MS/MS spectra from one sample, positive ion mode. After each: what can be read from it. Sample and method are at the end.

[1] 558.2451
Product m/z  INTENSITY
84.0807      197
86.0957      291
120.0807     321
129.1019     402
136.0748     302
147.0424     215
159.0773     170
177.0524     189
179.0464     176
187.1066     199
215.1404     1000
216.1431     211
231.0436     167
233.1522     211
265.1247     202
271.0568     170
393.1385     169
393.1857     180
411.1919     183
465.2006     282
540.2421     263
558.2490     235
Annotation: Small ions: 86.0957 C5H12N+, 84.0807 C5H10N+. Commonly read as 86.0957 (leucine or isoleucine immonium), 84.0807 (lysine or pipecolate immonium), though other structures fit. RT 3.0 min.

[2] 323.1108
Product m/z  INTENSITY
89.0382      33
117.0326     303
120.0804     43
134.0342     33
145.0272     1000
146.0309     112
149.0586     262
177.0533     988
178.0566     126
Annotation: Neutral losses: C6H10O4 to 177.0533. [M+H-H2O]+ of C16H20O8; a weak lead is COc1cc(C=CC(=O)OC2C(C)OC(O)C(O)C2O)ccc1O or something close to it. Class: Cinnamic acids and derivatives. This scan alone may not settle the call. Estimated probability 0.50. RT 3.0 min.
Possible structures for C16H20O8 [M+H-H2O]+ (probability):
  COc1cc(C=CC(=O)OC2C(C)OC(O)C(O)C2O)ccc1O (33%)
  COc1cc(C=CC(=O)OC2C(O)C(C)OC(O)C2O)ccc1O (5%)
  COc1cc(C=CC(=O)OC2C(O)OC(C)C(O)C2O)ccc1O (5%)
  other (57%)

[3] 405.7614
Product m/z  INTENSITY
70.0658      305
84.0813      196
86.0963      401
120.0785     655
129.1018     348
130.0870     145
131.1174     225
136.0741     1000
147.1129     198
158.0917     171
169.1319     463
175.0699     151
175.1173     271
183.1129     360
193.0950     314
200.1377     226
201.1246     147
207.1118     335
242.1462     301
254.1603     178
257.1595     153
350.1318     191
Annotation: Small ions: 86.0963 C5H12N+, 84.0813 C5H10N+, 70.0658 C4H8N+. Commonly read as 86.0963 (leucine or isoleucine immonium), 84.0813 (lysine or pipecolate immonium), 70.0658 (proline immonium), though other structures fit. RT 3.1 min.

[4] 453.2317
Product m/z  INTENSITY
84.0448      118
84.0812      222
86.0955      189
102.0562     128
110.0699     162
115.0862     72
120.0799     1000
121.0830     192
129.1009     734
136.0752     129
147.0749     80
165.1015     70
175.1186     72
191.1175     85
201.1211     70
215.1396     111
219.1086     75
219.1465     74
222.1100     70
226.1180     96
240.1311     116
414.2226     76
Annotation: Small ions: 86.0955 C5H12N+, 84.0812 C5H10N+, 84.0448 C4H6NO+. Commonly read as 86.0955 (leucine or isoleucine immonium), 84.0812 (lysine or pipecolate immonium), though other structures fit. RT 3.1 min.

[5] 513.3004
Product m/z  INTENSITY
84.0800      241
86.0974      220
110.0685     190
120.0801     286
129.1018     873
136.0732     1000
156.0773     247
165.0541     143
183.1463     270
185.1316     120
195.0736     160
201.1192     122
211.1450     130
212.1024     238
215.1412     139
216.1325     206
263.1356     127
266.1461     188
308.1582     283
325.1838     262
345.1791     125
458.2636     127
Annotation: C23H41N6O7+; most likely C23H40N6O7 as [M+H]+. No structure assigned. This scan alone may not settle the call. Estimated probability 0.91. RT 3.1 min.

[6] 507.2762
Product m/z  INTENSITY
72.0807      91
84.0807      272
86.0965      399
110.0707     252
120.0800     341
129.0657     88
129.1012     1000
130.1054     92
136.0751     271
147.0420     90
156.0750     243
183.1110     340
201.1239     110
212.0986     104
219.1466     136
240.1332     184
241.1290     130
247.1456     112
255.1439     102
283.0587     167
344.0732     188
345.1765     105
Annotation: Small ions: 110.0707 C5H8N3+, 86.0965 C5H12N+, 84.0807 C5H10N+. Commonly read as 110.0707 (histidine immonium), 86.0965 (leucine or isoleucine immonium), 84.0807 (lysine or pipecolate immonium), though other structures fit. RT 3.1 min.

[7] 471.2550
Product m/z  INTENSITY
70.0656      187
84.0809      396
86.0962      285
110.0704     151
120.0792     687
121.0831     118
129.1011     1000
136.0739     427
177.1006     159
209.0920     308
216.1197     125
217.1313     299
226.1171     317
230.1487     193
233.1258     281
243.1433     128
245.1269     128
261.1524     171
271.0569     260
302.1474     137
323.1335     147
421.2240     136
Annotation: Small ions: 86.0962 C5H12N+, 84.0809 C5H10N+, 70.0656 C4H8N+. Commonly read as 86.0962 (leucine or isoleucine immonium), 84.0809 (lysine or pipecolate immonium), 70.0656 (proline immonium), though other structures fit. RT 3.1 min.

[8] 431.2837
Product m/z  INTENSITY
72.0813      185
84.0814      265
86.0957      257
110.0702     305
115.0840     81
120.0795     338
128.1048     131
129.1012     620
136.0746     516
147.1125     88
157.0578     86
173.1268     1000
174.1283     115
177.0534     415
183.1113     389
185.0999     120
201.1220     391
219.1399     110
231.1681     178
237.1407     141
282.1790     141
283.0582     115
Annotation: Tentative composition C20H39N4O6+. This scan alone may not settle the call. Estimated probability 0.72. RT 3.1 min.

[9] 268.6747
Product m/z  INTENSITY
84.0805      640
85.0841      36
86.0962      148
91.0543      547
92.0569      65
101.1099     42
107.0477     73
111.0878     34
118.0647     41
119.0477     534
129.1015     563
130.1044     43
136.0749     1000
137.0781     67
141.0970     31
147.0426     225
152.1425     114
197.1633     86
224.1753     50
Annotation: Unknown. RT 3.1 min.

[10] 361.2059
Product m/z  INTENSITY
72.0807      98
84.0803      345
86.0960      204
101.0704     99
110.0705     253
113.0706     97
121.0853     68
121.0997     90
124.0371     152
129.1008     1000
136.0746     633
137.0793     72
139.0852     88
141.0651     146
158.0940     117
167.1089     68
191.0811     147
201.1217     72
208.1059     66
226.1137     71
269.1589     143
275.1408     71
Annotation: Small ions: 110.0705 C5H8N3+, 86.0960 C5H12N+, 84.0803 C5H10N+. Commonly read as 110.0705 (histidine immonium), 86.0960 (leucine or isoleucine immonium), 84.0803 (lysine or pipecolate immonium), though other structures fit. RT 3.1 min.

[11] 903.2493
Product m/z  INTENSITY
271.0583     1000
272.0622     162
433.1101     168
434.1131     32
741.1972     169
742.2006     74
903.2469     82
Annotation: Neutral losses: C6H10O5 to 741.1972. Main product ions: 741.1972 C36H37O17+, 271.0583 C15H11O5+. C42H47O22+; most likely C42H47O22 as [M]+. No structure assigned. Estimated probability 0.92. RT 3.1 min.
Possible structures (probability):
  O=C(C=Cc1ccc(O)cc1)OCC1OC(Oc2cc3c(OC4OC(CO)C(O)C(O)C4O)cc(=O)cc-3oc2-c2ccc(O)cc2)C(OC2OC(CO)C(O)C(O)C2O)C(O)C1O as [M+H]+ (5%)
  O=C(C=Cc1ccc(O)cc1)OCC1OC(OC2C(Oc3cc4c(OC5OC(CO)C(O)C(O)C5O)cc(O)cc4[o+]c3-c3ccc(O)cc3)OC(CO)C(O)C2O)C(O)C(O)C1O as [M]+ (5%)
  other (90%)

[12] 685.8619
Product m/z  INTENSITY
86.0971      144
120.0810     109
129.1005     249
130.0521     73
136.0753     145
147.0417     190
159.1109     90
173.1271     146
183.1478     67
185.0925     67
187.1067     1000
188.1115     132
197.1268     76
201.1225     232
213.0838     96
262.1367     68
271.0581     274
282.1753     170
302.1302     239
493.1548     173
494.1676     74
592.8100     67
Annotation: Small ions: 86.0971 C5H12N+. RT 3.1 min.

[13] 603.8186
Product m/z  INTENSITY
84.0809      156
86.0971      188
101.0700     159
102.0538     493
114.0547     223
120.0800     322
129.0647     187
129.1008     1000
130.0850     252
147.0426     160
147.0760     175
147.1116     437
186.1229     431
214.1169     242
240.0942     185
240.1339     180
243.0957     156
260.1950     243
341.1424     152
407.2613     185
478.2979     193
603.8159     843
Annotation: Small ions: 147.1116 C6H15N2O2+, 114.0547 C5H8NO2+, 102.0538 C4H8NO2+. RT 3.2 min.

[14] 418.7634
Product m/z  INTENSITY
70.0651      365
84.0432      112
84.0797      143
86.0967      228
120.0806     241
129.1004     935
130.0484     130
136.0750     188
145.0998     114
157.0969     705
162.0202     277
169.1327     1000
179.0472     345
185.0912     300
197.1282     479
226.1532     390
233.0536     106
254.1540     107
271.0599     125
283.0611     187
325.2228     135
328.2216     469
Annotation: Small ions: 86.0967 C5H12N+, 84.0797 C5H10N+, 70.0651 C4H8N+. Commonly read as 86.0967 (leucine or isoleucine immonium), 70.0651 (proline immonium), though other structures fit. RT 3.2 min.

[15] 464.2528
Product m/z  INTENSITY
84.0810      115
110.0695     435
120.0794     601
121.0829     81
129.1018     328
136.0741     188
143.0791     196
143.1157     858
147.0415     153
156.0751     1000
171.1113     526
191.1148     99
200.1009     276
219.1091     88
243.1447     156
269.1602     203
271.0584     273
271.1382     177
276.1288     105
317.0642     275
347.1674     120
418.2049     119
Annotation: Small ions: 84.0810 C5H10N+. RT 3.2 min.

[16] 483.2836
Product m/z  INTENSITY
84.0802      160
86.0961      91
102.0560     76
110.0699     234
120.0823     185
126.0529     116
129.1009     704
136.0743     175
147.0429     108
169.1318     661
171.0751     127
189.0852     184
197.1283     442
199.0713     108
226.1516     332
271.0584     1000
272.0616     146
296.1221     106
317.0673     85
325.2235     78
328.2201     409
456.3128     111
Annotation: Small ions: 86.0961 C5H12N+, 84.0802 C5H10N+. Commonly read as 84.0802 (lysine or pipecolate immonium), though other structures fit. RT 3.2 min.

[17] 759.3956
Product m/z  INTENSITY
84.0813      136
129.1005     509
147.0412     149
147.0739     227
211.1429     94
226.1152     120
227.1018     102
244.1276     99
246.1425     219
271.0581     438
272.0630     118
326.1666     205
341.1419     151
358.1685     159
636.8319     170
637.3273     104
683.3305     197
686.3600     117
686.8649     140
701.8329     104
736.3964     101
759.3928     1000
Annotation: Small ions: 84.0813 C5H10N+. Commonly read as 84.0813 (lysine or pipecolate immonium), though other structures fit. RT 3.3 min.

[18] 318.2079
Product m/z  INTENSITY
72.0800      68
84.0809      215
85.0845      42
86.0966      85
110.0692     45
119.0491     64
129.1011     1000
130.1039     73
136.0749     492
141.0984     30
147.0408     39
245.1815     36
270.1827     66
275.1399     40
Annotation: Small ions: 86.0966 C5H12N+, 84.0809 C5H10N+, 72.0800 C4H10N+. Commonly read as 84.0809 (lysine or pipecolate immonium), though other structures fit. RT 3.3 min.

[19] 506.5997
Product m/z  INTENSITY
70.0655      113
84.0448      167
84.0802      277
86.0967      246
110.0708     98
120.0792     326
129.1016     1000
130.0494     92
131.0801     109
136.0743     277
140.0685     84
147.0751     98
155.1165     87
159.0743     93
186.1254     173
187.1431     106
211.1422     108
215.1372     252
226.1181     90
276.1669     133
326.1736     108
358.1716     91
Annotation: Small ions: 86.0967 C5H12N+, 84.0802 C5H10N+, 84.0448 C4H6NO+. Commonly read as 86.0967 (leucine or isoleucine immonium), 84.0802 (lysine or pipecolate immonium), 84.0448 (glutamate or glutamine fragment), though other structures fit. RT 3.3 min.

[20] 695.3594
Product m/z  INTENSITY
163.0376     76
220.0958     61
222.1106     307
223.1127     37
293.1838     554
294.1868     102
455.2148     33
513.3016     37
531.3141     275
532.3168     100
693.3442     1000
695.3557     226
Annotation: C37H51N4O9+; most likely C37H50N4O9 as [M+H]+. No structure assigned. Estimated probability 0.93. RT 3.3 min.
Possible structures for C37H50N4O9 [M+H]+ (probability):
  O=C(CCc1ccc(O)c(O)c1)NCCCNCCCCN(CCCNC(=O)CCc1ccc(O)c(O)c1)C(=O)CCc1ccc(O)c(O)c1 (in silico) (18%)
  NCCCN(CCCCN(CCCNC(=O)CCc1ccc(O)c(O)c1)C(=O)CCc1ccc(O)c(O)c1)C(=O)CCc1ccc(O)c(O)c1 (17%)
  NCCCNCCCCNCCC(C(=O)CCc1ccc(O)c(O)c1)N(C(=O)CCc1ccc(O)c(O)c1)C(=O)CCc1ccc(O)c(O)c1 (5%)
  other (60%)

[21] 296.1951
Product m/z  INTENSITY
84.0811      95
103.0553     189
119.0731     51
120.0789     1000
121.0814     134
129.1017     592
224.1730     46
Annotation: Small ions: 84.0811 C5H10N+. Candidate ion formulas, none certain: C15H26N3O3+, score 0.10. RT 3.3 min.

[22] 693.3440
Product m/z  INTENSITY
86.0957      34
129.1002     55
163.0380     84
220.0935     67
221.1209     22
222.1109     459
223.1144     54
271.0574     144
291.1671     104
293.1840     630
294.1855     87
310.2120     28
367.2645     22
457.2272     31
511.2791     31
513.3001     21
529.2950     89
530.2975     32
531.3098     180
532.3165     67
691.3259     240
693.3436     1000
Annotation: Tentatively O=C(C=Cc1ccc(O)c(O)c1)NCCCN(CCCCNCCCNC(=O)CCc1ccc(O)c(O)c1)C(=O)CCc1ccc(O)c(O)c1 (C37H48N4O9, [M+H]+). This scan alone may not settle the call. Estimated probability 0.56. RT 3.3 min.
Possible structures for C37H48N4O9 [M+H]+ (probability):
  O=C(C=Cc1ccc(O)c(O)c1)NCCCN(CCCCNCCCNC(=O)CCc1ccc(O)c(O)c1)C(=O)CCc1ccc(O)c(O)c1 (56%)
  other (44%)

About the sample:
Species: Solanum tuberosum
Mass spectrometer: maXis
Preparation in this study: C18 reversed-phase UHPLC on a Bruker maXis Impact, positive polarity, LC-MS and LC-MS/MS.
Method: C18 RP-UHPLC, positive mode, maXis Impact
Study: Food potato 2018
Accession: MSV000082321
